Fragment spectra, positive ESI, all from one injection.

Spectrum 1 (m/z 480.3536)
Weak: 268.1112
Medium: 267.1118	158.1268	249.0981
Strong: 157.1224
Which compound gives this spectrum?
Best ion formula, uncertain: C24H50NO8+. tR 3.7 min.
Annotated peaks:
- 249.0981: C10H17O7+
- 157.1224: C9H17O2+

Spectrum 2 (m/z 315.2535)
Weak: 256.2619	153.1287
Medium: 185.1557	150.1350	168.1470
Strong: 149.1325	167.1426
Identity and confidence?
[M+H]+ of C18H34O4; probably 3-heptanoyloxyundecanoic acid, CCCCCCCCC(CC(=O)O)OC(=O)CCCCCC or a near isomer. Likely class: Fatty Acyls. tR 4.1 min.
Candidates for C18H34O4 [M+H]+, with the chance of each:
- 3-heptanoyloxyundecanoic acid, CCCCCCCCC(CC(=O)O)OC(=O)CCCCCC 0.70
- other 0.30
Annotated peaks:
- 167.1426: C11H19O+
- 149.1325: C11H17+

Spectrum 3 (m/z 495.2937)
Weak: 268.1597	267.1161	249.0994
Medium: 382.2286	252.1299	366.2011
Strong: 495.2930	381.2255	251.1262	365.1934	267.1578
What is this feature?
Ion C25H44NaO8+, likely [M+Na]+ of C25H44O8; structure open. tR 4.1 min.
Annotated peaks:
- 495.2930: precursor
- 381.2255: C19H34NaO6+
- 365.1934: C18H30NaO6+
- 267.1578: C13H24NaO4+
- 251.1262: C12H20NaO4+

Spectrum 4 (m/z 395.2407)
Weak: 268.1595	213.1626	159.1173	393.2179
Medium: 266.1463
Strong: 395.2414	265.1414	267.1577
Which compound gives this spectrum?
Best ion formula, uncertain: C20H36NaO6+. tR 4.1 min.
Annotated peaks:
- 395.2414: precursor
- 267.1577: C13H24NaO4+
- 265.1414: C13H22NaO4+
- 159.1173: C12H15+

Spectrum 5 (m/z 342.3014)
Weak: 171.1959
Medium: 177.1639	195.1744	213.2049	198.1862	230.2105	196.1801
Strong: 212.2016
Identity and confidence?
Best ion formula, uncertain: C20H40NO3+. tR 4.2 min.
Annotated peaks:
- 212.2016: C13H26NO+
- 198.1862: C12H24NO+
- 195.1744: C13H23O+
- 177.1639: C13H21+

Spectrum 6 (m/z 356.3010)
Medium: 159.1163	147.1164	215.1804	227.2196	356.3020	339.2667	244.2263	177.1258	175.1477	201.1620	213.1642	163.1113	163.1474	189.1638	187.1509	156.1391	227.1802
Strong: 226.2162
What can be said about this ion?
By mass alone: 156.1391 C9H18NO+, 147.1164 C11H15+. tR 4.2 min.

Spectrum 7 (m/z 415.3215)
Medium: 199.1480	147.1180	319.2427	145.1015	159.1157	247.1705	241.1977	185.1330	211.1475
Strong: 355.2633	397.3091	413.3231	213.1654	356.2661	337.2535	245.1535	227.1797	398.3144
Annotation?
Tentatively CC(C)OC(=O)CCC(C)C1CCC2C3C(O)CC4CC(O)CCC4(C)C3CC(O)C12C or a related isomer (C27H46O5, [M+H-2H2O]+). Likely class: Steroids and steroid derivatives. tR 4.3 min.
Candidates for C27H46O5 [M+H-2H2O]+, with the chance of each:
- CC(C)OC(=O)CCC(C)C1CCC2C3C(O)CC4CC(O)CCC4(C)C3CC(O)C12C 0.39
- CCCOC(=O)CCC(C)C1CCC2C3C(O)CC4CC(O)CCC4(C)C3CC(O)C12C 0.12
- CC(C)OC1CCC2(C)C(C1)CC(O)C1C2CC(O)C2(C)C(C(C)CCC(=O)O)CCC12 0.06
- other 0.43
Annotated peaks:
- 397.3091: C27H41O2+ (loss of H2O)
- 355.2633: C24H35O2+ (loss of C3H8O)
- 337.2535: C24H33O+ (loss of C3H10O2)
- 319.2427: C24H31+ (loss of C3H12O3)
- 247.1705: C16H23O2+
- 245.1535: C16H21O2+
- 227.1797: C17H23+
- 211.1475: C16H19+
- 199.1480: C15H19+
- 185.1330: C14H17+
- 145.1015: C11H13+

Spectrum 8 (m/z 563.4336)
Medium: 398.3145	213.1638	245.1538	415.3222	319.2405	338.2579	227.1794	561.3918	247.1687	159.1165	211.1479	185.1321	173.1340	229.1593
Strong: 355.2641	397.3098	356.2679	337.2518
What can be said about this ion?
Ion formula C34H59O6+; adduct and structure open. Some main peaks are unassigned, so the spectrum may be mixed. tR 4.3 min.

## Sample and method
Instrument: maXis
Preparation in this study: Chemically synthesized acyl ester mixtures; LC-MS/MS on Bruker maXis HD Q-ToF, Kinetex polar C18 column, water/acetonitrile with 0.1% formic acid gradient, positive mode.
Study design: Synthetic mixtures of acyl esters were made by esterification with fatty acids of different chain lengths and analysed by LC-MS/MS to create reference MS/MS spectra. These spectra support reverse metabolomics searches of public data. No biological comparison is designed.
Run type: standard
Method: LC-MS/MS, maXis Q-ToF, positive mode
Material: synthetic acyl ester mixture with fatty acid C7:0
Title: Synthetic mixtures of acyl esters
Tags: acyl esters, lipid
Accession: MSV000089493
